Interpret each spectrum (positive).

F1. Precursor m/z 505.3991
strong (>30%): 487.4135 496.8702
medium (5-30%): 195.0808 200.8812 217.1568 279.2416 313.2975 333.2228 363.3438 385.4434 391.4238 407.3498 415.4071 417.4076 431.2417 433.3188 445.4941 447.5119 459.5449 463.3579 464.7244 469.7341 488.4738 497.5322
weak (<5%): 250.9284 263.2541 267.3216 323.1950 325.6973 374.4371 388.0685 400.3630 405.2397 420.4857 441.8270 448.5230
Best ion formula, uncertain: C30H53N2O4+. A better scan would help confirm this. RT 47.9 min.

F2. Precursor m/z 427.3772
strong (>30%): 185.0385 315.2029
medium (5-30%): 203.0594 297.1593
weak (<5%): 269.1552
The ion is C26H51O4+. A better scan would help confirm this. Some main peaks are unassigned, so the spectrum may be mixed. RT 47.9 min.

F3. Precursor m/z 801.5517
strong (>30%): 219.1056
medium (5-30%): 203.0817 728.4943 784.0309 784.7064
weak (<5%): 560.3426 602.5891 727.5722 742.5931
Best ion formula, uncertain: C48H73N4O6+. This ion alone may not settle the call. RT 47.9 min.

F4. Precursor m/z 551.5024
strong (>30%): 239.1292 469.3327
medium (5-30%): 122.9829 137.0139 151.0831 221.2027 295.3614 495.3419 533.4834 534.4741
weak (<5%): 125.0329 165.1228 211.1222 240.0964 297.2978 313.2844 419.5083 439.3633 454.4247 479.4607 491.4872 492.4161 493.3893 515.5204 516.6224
The ion is C35H67O4+. A better scan would help confirm this. RT 48.0 min.

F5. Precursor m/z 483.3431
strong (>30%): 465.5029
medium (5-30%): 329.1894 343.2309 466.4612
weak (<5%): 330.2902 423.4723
The ion is C29H48NaO4+. A better scan would help confirm this. RT 48.1 min.

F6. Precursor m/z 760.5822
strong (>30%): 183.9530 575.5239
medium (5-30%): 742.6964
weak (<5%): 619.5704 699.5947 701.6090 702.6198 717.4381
Best ion formula, uncertain: C42H83NO8P+. A better scan would help confirm this. Some main peaks are unassigned, so the spectrum may be mixed. RT 48.3 min.

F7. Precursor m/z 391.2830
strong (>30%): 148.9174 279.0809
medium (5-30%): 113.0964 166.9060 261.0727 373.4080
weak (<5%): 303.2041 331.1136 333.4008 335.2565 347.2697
Best ion formula, uncertain: C24H39O4+. Some main peaks are unassigned, so the spectrum may be mixed. RT 48.3 min.

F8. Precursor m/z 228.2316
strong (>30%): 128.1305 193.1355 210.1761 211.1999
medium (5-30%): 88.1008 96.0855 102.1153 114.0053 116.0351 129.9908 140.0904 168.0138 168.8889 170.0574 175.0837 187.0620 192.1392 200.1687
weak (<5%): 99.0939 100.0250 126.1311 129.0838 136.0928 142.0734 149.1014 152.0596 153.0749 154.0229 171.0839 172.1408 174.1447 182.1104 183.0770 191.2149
Best ion formula, uncertain: C14H30NO+. Some main peaks are unassigned, so the spectrum may be mixed. RT 48.3 min.

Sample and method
Sample origin: Homo sapiens
MS platform: LTQ Orbitrap Velos
Material: Calu-3 2B4 cells
Treatment: MERS-CoV expressing RFP infection
Method: lipidomics, positive mode
Time: 3 hours
Title: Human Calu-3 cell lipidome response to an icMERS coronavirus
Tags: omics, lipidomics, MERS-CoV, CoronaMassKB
